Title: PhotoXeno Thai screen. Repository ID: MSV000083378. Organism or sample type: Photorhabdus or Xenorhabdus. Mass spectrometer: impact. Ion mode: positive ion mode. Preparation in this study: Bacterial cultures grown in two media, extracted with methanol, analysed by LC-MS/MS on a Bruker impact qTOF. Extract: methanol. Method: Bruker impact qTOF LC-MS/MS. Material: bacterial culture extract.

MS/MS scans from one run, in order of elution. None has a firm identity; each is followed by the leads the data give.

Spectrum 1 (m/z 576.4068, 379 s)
114.0905 (4), 142.0857 (5, C7H12NO2+), 185.1648 (15, C10H21N2O+), 196.1329 (9, C11H18NO2+), 213.1597 (25, C11H21N2O2+), 251.1767 (2), 326.2438 (100), 327.2466 (16), 439.3284 (22), 440.3297 (5)
C31H54N5O5+; most likely C31H53N5O5 as [M+H]+. No structure assigned. Confidence 0.79.
Chance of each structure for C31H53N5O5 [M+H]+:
22% CNC(C(=O)NC(C(=O)N(C)C(C(=O)N(C)C(C(=O)NCCc1ccc(O)cc1)C(C)C)C(C)C)C(C)C)C(C)C
6% CNC(C(=O)NC(C(=O)N(C)C(C(=O)N(C)C(C(=O)NCCc1ccccc1O)C(C)C)C(C)C)C(C)C)C(C)C (in silico)
72% not listed

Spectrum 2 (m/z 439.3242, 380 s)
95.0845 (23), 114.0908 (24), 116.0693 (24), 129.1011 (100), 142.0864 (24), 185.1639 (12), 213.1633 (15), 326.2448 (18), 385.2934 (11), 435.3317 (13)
Precursor loses 3 H2O to 385.2934. Fragments with one fitting formula: 116.0693 C5H10NO2+. Formula: undetermined. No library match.

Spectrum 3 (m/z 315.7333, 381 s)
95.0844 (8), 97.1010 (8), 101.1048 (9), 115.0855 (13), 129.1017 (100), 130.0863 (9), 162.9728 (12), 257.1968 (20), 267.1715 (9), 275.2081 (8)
Fragments with one fitting formula: 115.0855 C5H11N2O+, 101.1048 C5H13N2+, 97.1010 C7H13+. Formula: undetermined. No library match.

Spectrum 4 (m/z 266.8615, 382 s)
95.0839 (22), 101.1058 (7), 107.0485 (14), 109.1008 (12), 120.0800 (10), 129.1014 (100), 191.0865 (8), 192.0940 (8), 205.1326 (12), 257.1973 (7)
Formula: undetermined. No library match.

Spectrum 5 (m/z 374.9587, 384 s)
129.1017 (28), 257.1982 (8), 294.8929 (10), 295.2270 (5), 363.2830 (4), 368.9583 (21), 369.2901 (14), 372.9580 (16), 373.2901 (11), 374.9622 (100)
Formula: undetermined. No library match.

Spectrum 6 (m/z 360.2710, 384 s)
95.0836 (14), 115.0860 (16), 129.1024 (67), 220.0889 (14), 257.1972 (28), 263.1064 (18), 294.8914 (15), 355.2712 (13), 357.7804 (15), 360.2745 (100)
Fragments with one fitting formula: 115.0860 C5H11N2O+. Formula: undetermined. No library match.

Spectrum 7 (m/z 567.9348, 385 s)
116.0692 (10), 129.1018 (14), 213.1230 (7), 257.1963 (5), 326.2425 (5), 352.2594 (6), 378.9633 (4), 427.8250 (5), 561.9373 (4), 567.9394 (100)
Fragments with one fitting formula: 116.0692 C5H10NO2+. Formula: undetermined. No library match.

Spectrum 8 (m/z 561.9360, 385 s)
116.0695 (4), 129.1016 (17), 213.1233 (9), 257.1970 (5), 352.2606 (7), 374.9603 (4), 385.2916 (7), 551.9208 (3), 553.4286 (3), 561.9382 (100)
Fragments with one fitting formula: 116.0695 C5H10NO2+. Formula: undetermined. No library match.

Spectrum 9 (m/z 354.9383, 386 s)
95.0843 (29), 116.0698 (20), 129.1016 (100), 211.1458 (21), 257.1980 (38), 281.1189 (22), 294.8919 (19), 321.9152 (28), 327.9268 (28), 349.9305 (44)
Precursor loses HCN to 327.9268. Fragments with one fitting formula: 116.0698 C5H10NO2+. Formula: undetermined. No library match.

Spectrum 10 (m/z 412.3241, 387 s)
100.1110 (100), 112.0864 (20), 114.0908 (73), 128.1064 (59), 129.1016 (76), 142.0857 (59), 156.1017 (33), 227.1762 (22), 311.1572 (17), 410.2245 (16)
Fragments with one fitting formula: 100.1110 C6H14N+. Formula: undetermined. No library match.

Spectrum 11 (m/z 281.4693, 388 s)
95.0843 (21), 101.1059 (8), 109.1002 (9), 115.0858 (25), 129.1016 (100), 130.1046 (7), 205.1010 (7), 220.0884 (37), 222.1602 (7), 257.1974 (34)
Formula: undetermined. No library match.

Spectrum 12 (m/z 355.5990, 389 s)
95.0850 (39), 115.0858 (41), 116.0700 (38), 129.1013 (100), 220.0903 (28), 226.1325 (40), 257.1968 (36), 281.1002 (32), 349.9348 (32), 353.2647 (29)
Fragments with one fitting formula: 116.0700 C5H10NO2+, 115.0858 C5H11N2O+. Formula: undetermined. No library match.

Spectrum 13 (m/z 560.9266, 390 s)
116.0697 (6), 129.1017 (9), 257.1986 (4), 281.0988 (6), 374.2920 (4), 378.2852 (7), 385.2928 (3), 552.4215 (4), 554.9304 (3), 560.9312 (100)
Fragments with one fitting formula: 116.0697 C5H10NO2+. Formula: undetermined. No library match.

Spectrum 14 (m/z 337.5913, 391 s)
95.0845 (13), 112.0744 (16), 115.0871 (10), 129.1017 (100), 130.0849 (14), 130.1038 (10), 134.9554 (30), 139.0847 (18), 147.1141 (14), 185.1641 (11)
Fragments with one fitting formula: 115.0871 C5H11N2O+. Formula: undetermined. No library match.

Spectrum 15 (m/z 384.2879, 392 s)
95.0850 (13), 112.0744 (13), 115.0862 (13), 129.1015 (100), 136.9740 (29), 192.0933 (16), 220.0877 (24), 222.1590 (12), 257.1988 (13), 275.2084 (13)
Fragments with one fitting formula: 115.0862 C5H11N2O+. Formula: undetermined. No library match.
